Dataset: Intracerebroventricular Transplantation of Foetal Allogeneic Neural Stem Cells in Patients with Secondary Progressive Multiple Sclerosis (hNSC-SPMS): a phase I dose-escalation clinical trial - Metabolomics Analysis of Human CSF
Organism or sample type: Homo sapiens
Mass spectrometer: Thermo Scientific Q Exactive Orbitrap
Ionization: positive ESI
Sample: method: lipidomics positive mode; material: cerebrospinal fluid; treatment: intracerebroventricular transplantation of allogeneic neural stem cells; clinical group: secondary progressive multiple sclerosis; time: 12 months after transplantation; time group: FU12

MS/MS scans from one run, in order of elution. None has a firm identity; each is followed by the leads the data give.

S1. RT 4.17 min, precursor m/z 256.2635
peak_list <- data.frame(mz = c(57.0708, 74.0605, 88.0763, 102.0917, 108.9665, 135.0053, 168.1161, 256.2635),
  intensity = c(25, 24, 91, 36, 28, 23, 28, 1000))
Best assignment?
[M+H]+ of C16H33NO; a weak lead is Palmitamide, CCCCCCCCCCCCCCCC(N)=O or something close to it.
Structure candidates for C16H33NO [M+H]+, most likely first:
- Palmitamide, CCCCCCCCCCCCCCCC(N)=O (0.61)
- 4-Dodecylmorpholine, CCCCCCCCCCCCN1CCOCC1 (0.04)
- other (0.35)
Fragment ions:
- 256.2635 precursor
- 102.0917 C5H12NO+
- 88.0763 C4H10NO+
- 74.0605 C3H8NO+
- 57.0708 C4H9+

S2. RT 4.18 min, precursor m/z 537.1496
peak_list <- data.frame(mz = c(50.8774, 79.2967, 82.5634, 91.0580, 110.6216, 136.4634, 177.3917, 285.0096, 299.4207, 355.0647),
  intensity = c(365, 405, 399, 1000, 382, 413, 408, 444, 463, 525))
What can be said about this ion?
Reads as siloxane background ion.

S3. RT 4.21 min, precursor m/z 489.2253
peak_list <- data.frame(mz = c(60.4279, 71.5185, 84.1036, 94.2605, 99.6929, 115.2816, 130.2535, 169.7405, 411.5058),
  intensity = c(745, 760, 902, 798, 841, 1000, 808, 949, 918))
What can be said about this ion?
Composition C28H34NaO6+; not identified further. Another ion of the same compound would help confirm this. Much of the strong signal is not assigned to this ion.

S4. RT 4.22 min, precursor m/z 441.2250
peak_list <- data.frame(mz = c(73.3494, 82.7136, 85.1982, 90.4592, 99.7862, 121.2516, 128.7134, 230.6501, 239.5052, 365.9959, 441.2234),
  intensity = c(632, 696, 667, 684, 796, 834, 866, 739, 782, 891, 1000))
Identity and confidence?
Tentative composition C24H34NaO6+. This scan alone may not settle the call. Much of the strong signal is not assigned to this ion.

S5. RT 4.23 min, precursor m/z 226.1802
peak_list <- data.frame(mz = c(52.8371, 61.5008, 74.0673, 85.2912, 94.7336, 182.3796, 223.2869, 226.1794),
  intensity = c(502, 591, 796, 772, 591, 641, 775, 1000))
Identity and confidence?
Tentative composition C13H24NO2+. This scan alone may not settle the call. Much of the strong signal is not assigned to this ion. The spectrum may be mixed.

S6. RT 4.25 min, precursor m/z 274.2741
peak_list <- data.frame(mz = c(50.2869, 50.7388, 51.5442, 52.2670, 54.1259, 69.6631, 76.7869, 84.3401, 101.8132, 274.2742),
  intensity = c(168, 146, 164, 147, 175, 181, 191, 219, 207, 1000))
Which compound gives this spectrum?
Tentative composition C16H36NO2+. This scan alone may not settle the call. Much of the strong signal is not assigned to this ion.

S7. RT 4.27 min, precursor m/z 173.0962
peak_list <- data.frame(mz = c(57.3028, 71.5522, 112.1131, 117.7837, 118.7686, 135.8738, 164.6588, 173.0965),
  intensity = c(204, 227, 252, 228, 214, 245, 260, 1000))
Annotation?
Tentative composition C12H13O+. May be an in-source fragment. Much of the strong signal is not assigned to this ion.

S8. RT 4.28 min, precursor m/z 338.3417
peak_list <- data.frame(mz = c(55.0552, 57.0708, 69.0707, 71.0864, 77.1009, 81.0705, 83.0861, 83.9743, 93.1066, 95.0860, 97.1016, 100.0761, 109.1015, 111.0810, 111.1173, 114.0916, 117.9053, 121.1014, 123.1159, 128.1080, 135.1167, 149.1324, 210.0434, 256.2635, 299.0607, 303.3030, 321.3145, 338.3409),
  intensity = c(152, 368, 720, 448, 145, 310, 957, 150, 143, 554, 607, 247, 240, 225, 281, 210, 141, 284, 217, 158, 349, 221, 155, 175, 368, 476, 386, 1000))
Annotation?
Probably FA 22:1 amide, C22H43NO, as [M+H]+. This scan alone may not settle the call.
Fragment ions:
- 338.3409 precursor
- 256.2635 C16H34NO+ loss of C6H10
- 149.1324 C11H17+
- 135.1167 C10H15+
- 128.1080 C7H14NO+
- 121.1014 C9H13+
- 114.0916 C6H12NO+
- 111.1173 C8H15+
- 111.0810 C7H11O+
- 109.1015 C8H13+
- 100.0761 C5H10NO+
- 97.1016 C7H13+
- 95.0860 C7H11+
- 83.0861 C6H11+
- 81.0705 C6H9+
- 71.0864 C5H11+
- 69.0707 C5H9+
- 57.0708 C4H9+
- 55.0552 C4H7+

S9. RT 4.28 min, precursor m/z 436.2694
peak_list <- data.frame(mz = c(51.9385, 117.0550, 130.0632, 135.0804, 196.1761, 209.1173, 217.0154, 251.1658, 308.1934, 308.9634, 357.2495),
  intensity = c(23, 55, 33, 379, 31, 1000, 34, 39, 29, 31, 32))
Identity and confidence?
Likely CC(C)OCC(O)COc1ccc(C(C)(C)c2ccc(OCC(O)CO)cc2)cc1 (C24H34O6, [M+NH4]+). Likely class: Benzene and substituted derivatives.
Structure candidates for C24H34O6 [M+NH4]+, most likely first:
- CC(C)OCC(O)COc1ccc(C(C)(C)c2ccc(OCC(O)CO)cc2)cc1 (0.78)
- other (0.22)
Fragment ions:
- 209.1173 C12H17O3+
- 135.0804 C9H11O+
- 117.0550 C5H9O3+

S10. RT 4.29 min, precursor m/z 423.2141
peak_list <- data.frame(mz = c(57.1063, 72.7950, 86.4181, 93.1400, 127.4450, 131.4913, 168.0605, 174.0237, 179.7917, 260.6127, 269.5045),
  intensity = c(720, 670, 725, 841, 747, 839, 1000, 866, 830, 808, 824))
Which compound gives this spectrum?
Composition C24H32NaO5+; not identified further. Another ion of the same compound would help confirm this. Much of the strong signal is not assigned to this ion.

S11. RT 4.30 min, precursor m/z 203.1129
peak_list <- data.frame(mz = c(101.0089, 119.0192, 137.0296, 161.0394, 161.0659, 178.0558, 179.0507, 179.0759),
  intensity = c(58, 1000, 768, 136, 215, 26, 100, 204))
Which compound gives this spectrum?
Reads as magnesium adduct ion (MgC8H19O4+).

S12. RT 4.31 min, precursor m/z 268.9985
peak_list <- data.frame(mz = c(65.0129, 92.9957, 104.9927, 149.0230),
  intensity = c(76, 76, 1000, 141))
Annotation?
Reads as salt cluster ion (C6H9O6Na4+). This scan alone may not settle the call.

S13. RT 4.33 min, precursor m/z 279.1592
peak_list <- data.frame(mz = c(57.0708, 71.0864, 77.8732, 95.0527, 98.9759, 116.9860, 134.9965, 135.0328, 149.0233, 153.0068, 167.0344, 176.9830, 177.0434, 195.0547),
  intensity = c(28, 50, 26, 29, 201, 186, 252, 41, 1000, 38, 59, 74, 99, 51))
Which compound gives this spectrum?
Tentatively MEHP, CCCCC(CC)COC(=O)c1ccccc1C(=O)O (C16H22O4, [M+H]+). Likely class: Benzene and substituted derivatives.
Structure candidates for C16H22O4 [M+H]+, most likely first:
- MEHP, CCCCC(CC)COC(=O)c1ccccc1C(=O)O (0.55)
- Dibutyl phthalate, CCCCOC(=O)c1ccccc1C(=O)OCCCC (0.08)
- Octyl hydrogen phthalate, CCCCCCCCOC(=O)c1ccccc1C(=O)O (0.06)
- Diisobutyl phthalate, CC(C)COC(=O)c1ccccc1C(=O)OCC(C)C (0.04)
- other (0.27)
Fragment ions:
- 167.0344 C8H7O4+
- 149.0233 C8H5O3+
- 71.0864 C5H11+

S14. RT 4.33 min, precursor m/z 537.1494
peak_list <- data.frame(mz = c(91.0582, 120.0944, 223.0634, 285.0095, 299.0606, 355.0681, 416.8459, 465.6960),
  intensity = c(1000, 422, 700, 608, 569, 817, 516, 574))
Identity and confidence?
Reads as siloxane background ion.

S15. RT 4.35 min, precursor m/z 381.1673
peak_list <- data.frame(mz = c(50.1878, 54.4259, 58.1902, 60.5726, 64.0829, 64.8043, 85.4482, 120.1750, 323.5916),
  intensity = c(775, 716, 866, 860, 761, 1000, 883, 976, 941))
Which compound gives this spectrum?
Composition C21H26NaO5+; not identified further. Another ion of the same compound would help confirm this. Much of the strong signal is not assigned to this ion.
